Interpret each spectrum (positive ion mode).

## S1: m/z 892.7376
337.2563,14
593.5652,31
595.5035,251
597.4999,386
599.5256,114 <C36H71O6+>
601.5865,11
619.6232,11
805.6916,12
857.7654,67
875.7383,999 <C57H97NO5+•>
892.7455,31 <C57H98NO6+ (precursor)>
Annotation: Ion formula probably C57H98NO6+. Confidence 0.79. It comes off at 26.1 min.

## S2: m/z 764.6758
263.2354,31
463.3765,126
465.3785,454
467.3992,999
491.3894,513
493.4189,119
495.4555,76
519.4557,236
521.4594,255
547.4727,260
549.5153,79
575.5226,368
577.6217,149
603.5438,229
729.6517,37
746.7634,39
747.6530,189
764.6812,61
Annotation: The ion is C47H90NO6+. It comes off at 26.2 min.

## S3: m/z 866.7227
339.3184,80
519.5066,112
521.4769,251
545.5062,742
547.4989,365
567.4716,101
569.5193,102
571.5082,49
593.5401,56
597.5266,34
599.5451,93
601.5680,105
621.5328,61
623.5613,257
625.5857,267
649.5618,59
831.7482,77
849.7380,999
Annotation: Ion formula probably C55H96NO6+. It comes off at 26.3 min.

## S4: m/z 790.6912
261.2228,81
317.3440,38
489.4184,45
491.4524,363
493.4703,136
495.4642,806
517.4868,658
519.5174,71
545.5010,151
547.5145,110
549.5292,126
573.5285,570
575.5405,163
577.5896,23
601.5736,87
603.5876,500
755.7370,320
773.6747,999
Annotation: Ion formula probably C49H92NO6+. It comes off at 26.3 min.

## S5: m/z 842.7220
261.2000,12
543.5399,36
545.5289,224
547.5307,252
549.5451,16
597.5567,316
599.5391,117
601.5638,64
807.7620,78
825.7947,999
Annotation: The ion is C53H96NO6+. A better scan would help confirm this. Much of the strong signal is not assigned to this ion. It comes off at 26.4 min.

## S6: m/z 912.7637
93.0698,24
95.0853,83 <C7H11+>
97.1010,28
109.1011,61 <C8H13+>
121.1014,46 <C9H13+>
123.1169,39
133.1013,24
135.1168,59 <C10H15+>
137.1326,27
149.1326,38
161.1334,22
247.2417,20
263.2370,54 <C18H31O+>
265.2527,80 <C18H33O+>
337.2741,26
339.2888,36
601.5192,999 <C39H69O4+>
603.5303,25
Annotation: Ion formula probably C57H102NO7+. It comes off at 26.4 min.

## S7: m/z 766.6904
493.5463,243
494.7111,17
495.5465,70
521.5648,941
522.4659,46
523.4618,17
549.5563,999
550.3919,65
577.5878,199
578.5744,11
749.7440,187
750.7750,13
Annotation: Ion formula probably C47H92NO6+. A better scan would help confirm this. It comes off at 26.6 min.

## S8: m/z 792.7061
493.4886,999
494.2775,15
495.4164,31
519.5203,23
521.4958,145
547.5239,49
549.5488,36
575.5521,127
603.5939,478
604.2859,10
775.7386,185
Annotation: The ion is C49H94NO6+. A better scan would help confirm this. It comes off at 26.6 min.

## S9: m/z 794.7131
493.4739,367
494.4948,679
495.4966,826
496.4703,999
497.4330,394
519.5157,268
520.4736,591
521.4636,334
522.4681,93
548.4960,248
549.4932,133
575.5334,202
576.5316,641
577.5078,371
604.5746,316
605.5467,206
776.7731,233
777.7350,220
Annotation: Ion formula probably C49H94NO6+. What was isolated is the M+2 isotope of that ion. It comes off at 26.7 min.

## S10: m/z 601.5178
93.0696,102 <C7H9+>
95.0854,395 <C7H11+>
97.1010,118 <C7H13+>
107.0854,103 <C8H11+>
109.1011,279 <C8H13+>
121.1012,220 <C9H13+>
123.1169,172 <C9H15+>
133.1013,70 <C10H13+>
135.1169,209 <C10H15+>
137.1327,89 <C10H17+>
149.1327,123 <C11H17+>
161.1328,63 <C12H17+>
163.1484,81 <C12H19+>
247.2422,60 <C18H31+>
263.2371,196 <C18H31O+>
265.2530,122 <C18H33O+>
545.4932,70 <C36H65O3+>
601.5187,999 <C39H69O4+ (precursor)>
Annotation: Ion formula probably C39H69O4+. Confidence 0.85. It comes off at 26.8 min.

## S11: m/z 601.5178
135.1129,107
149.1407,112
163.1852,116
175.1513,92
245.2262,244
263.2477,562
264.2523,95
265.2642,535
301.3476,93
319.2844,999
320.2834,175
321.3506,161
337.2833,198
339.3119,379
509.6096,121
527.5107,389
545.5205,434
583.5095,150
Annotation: Ion formula probably C39H69O4+. It comes off at 26.8 min.

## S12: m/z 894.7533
267.2253,23
269.2543,20
285.2299,38
287.2446,33
313.3029,46
337.3121,25
547.5091,58 <C36H67O3+>
573.5515,713
575.5034,765 <C37H67O4+>
577.5353,23
595.4932,40 <C36H67O6+>
597.5237,144 <C40H69O3+>
599.5303,118
601.5348,31
621.5131,274 <C41H67NO3+•>
623.5019,78 <C41H67O4+>
859.7356,80
877.7546,999 <C57H99NO5+•>
Annotation: The ion is C57H100NO6+. A better scan would help confirm this. Confidence 0.91. It comes off at 26.8 min.

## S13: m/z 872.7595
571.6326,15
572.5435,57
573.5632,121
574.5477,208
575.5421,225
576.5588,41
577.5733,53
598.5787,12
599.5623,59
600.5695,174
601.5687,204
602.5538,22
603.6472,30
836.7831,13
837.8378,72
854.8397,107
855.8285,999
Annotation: The ion is C55H100NO6+. What was isolated is the M+2 isotope of that ion. It comes off at 26.9 min.

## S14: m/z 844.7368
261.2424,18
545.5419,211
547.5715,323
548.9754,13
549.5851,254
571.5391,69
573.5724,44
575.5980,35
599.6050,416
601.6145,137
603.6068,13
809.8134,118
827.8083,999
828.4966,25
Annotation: The ion is C53H98NO6+. A better scan would help confirm this. It comes off at 26.9 min.

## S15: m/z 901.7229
95.0853,22 <C7H11+>
109.1010,15
121.1012,12
123.1167,14
263.2369,29 <C18H31O+>
303.2298,24 <C18H32NaO2+>
597.4889,20 <C39H65O4+>
599.5041,261 <C39H67O4+>
600.5076,93
601.5182,23
602.5208,9
619.4714,31
620.4684,9
621.4855,381
622.4893,129
623.5007,29
624.5037,10
901.7263,999 <C57H98NaO6+ (precursor)>
Annotation: Ion formula probably C57H98NaO6+. It comes off at 26.9 min.

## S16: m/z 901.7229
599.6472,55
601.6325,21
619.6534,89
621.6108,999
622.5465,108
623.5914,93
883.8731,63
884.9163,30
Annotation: The ion is C57H98NaO6+. A better scan would help confirm this. It comes off at 26.9 min.

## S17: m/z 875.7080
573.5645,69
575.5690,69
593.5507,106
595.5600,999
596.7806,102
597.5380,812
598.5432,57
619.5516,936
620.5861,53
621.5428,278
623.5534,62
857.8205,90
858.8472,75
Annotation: The ion is C55H96NaO6+. A better scan would help confirm this. It comes off at 26.9 min.

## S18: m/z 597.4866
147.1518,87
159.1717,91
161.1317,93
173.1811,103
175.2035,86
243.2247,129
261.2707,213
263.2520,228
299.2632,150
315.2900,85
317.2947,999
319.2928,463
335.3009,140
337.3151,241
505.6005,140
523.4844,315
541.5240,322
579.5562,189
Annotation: Ion formula probably C39H65O4+. A better scan would help confirm this. It comes off at 26.9 min.

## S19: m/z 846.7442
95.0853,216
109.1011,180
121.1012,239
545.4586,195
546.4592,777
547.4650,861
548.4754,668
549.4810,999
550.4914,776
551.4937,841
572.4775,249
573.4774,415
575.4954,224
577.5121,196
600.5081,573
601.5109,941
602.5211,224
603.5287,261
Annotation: The ion is C53H98NO6+. What was isolated is the M+2 isotope of that ion. It comes off at 26.9 min.

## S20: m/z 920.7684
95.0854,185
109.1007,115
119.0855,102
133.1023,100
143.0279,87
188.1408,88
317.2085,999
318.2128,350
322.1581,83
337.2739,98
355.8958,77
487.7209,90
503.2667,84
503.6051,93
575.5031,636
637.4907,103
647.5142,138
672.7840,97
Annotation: The ion is C59H102NO6+. It comes off at 26.9 min.

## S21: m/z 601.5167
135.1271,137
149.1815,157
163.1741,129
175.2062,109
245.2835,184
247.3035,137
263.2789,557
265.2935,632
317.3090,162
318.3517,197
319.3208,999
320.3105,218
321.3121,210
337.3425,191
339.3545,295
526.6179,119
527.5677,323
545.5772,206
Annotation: Ion formula probably C39H69O4+. A better scan would help confirm this. It comes off at 27.0 min.

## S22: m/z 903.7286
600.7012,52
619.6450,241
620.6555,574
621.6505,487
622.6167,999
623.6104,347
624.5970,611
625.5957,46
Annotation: Ion formula probably C57H98NaO6+. What was isolated is the M+2 isotope of that ion. It comes off at 27.0 min.

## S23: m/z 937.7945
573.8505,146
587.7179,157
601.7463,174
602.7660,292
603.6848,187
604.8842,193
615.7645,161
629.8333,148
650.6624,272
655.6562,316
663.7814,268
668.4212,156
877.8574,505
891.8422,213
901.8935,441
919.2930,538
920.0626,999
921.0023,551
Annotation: Ion formula probably C59H105N2O6+. Another ion of the same compound would help confirm this. It comes off at 27.0 min.

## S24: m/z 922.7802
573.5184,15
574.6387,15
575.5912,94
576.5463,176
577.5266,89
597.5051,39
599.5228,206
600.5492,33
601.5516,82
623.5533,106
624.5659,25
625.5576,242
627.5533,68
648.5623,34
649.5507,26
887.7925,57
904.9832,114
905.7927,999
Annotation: The ion is C59H104NO6+. A better scan would help confirm this. Much of the strong signal is not assigned to this ion. It comes off at 27.0 min.

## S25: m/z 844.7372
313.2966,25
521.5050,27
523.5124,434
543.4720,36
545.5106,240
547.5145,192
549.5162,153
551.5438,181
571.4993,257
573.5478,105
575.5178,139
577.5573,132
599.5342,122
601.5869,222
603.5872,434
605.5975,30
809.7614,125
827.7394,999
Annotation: Ion formula probably C53H98NO6+. It comes off at 27.1 min.

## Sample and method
Species: Homo sapiens
Mass spectrometer: LTQ Velos ETD
Run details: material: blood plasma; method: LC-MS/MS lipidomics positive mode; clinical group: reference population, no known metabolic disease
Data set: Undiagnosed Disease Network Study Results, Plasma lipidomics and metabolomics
